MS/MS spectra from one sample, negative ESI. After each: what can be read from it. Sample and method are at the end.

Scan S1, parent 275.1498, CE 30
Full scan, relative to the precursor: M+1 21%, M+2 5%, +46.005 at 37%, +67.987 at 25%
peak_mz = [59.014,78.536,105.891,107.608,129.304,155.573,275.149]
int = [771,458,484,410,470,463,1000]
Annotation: Tentative composition C13H23O6-. Much of the strong signal is not assigned to this ion. Observed at 20.8 min.

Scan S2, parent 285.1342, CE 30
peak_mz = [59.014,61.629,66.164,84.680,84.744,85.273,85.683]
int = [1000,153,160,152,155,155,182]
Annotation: Composition C14H21O6-; not identified further. A better scan would help confirm this. (p = 0.97) The spectrum may be mixed. Observed at 20.8 min.
Fragment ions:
- 59.014: C2H3O2-

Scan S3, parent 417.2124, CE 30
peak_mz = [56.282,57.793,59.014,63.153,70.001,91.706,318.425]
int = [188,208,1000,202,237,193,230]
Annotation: Tentative composition C20H33O9-. A better scan would help confirm this. Much of the strong signal is not assigned to this ion. The spectrum may be mixed. Observed at 20.8 min.

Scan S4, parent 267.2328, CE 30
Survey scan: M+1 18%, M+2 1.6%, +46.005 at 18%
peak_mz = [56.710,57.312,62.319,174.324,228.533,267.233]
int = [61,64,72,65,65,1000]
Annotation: Tentative composition C17H31O2-. A better scan would help confirm this. Observed at 20.8 min.

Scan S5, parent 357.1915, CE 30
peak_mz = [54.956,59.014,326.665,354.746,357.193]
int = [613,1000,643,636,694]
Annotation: Tentative composition C18H29O7-. A better scan would help confirm this. Much of the strong signal is not assigned to this ion. The spectrum may be mixed. Observed at 20.8 min.

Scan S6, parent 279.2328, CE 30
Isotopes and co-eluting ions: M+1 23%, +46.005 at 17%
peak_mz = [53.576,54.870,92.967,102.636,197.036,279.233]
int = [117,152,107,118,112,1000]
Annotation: Composition C18H31O2-; not identified further. A better scan would help confirm this. Observed at 20.8 min.

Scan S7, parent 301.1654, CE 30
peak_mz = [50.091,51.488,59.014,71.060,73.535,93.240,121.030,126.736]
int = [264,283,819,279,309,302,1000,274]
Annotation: Composition C15H25O6-; not identified further. (p = 0.94) The spectrum may be mixed. Observed at 20.9 min.
Fragment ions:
- 59.014: C2H3O2-
- 121.030: C7H5O2-

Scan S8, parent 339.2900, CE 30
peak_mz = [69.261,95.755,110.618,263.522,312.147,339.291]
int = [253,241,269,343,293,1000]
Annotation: Tentative composition C21H39O3-. A better scan would help confirm this. Much of the strong signal is not assigned to this ion. The spectrum may be mixed. Observed at 20.9 min.

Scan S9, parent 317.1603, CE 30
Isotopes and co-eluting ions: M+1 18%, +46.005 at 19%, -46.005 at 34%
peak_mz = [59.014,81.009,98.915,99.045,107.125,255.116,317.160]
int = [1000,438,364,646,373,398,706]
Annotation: Composition C15H25O7-; not identified further. A better scan would help confirm this. (p = 0.95). Observed at 20.9 min.
Fragment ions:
- 59.014: C2H3O2-
- 99.045: C5H7O2-
- 317.160: C15H25O7- (precursor)

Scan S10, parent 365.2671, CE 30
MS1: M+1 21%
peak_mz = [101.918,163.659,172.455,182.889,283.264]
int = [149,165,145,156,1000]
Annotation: Tentative composition C20H38NaO4-. Another ion of the same compound would help confirm this. (p = 0.80). Observed at 20.9 min.
Fragment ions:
- 283.264: C18H35O2- loss of C2H3NaO2

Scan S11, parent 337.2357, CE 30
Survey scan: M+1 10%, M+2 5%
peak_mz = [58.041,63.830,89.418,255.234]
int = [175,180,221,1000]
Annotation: Ion C18H34NaO4-, likely [M-H+HCOONa]- of C17H34O2; structure open. Another ion of the same compound would help confirm this. (p = 0.88). Observed at 20.9 min.
Fragment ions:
- 255.234: C16H31O2- loss of C2H3NaO2

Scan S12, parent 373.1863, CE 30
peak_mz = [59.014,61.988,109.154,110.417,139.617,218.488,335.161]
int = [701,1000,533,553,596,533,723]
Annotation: Tentative composition C18H29O8-. A better scan would help confirm this. Much of the strong signal is not assigned to this ion. The spectrum may be mixed. Observed at 20.9 min.

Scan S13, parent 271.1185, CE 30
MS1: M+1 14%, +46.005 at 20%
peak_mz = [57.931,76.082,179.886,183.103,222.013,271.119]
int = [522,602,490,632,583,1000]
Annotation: Composition C13H19O6-; not identified further. A better scan would help confirm this. Observed at 20.9 min.

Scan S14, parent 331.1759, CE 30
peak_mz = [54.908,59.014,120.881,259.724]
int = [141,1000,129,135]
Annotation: Tentative composition C16H27O7-. (p = 0.87) The spectrum may be mixed. Observed at 20.9 min.
Fragment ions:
- 59.014: C2H3O2-

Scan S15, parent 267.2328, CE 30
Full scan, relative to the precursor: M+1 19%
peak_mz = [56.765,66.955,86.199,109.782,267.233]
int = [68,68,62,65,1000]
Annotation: Tentative composition C17H31O2-. A better scan would help confirm this. Observed at 20.9 min.

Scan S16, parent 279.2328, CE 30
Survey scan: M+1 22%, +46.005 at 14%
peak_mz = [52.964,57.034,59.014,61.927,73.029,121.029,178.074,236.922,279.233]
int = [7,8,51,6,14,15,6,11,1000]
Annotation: Ion C18H31O2-, likely [M-H]- of C18H32O2; structure open. (p = 0.90). Observed at 20.9 min.
Fragment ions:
- 57.034: C3H5O-
- 59.014: C2H3O2-
- 73.029: C3H5O2-
- 279.233: C18H31O2- (precursor)
Ranked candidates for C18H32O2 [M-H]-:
- 0.41 4-(4-pentylcyclohexyl)cyclohexane-1-carboxylic acid, CCCCCC1CCC(C2CCC(C(=O)O)CC2)CC1
- 0.03 CCCCCCC1OCC2(CO)C(C)C=C(C)C1C2C
- 0.03 1-cyclohexyl-4-pentylcyclohexane-1-carboxylic acid, CCCCCC1CCC(C(=O)O)(C2CCCCC2)CC1
- 0.03 CCCCCCCC1CCC2CC(C(=O)O)CCC2C1
- 0.50 other

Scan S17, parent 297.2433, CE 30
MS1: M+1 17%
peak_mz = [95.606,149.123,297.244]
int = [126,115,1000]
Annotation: Tentative composition C18H33O3-. A better scan would help confirm this. Observed at 20.9 min.

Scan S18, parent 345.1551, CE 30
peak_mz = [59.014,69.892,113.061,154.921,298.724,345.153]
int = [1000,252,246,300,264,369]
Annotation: Tentative composition C16H25O8-. (p = 0.85) The spectrum may be mixed. Observed at 20.9 min.
Fragment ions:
- 59.014: C2H3O2-
- 113.061: C6H9O2-
- 345.153: C16H25O8- (precursor)

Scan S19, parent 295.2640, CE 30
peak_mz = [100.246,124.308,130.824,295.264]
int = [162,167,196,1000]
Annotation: Tentative composition C19H35O2-. A better scan would help confirm this. The spectrum may be mixed. Observed at 20.9 min.

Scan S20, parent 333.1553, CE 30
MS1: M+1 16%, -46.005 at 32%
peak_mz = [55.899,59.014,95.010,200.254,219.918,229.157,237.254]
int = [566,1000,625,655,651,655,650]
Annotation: Tentative composition C15H25O8-. A better scan would help confirm this. Much of the strong signal is not assigned to this ion. Observed at 21.0 min.

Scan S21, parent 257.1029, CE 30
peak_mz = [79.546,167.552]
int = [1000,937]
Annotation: Composition C12H17O6-; not identified further. A better scan would help confirm this. The spectrum may be mixed. Observed at 21.0 min.

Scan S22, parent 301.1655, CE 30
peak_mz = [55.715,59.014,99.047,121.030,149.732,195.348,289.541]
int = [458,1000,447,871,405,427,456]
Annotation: Composition C15H25O6-; not identified further. Much of the strong signal is not assigned to this ion. The spectrum may be mixed. Observed at 21.0 min.

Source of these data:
Source: Caenorhabditis elegans
MS platform: Thermo Orbitrap ID-X Tribrid
Genotype: wild type
Material: whole worms (day 1 adults)
Medium: NGM plates with OP50, 51 mM NaCl
Method: negative mode lipidomics, C18
Time: day 1 adult
This injection: sample source: C.Elegans tissue
Study: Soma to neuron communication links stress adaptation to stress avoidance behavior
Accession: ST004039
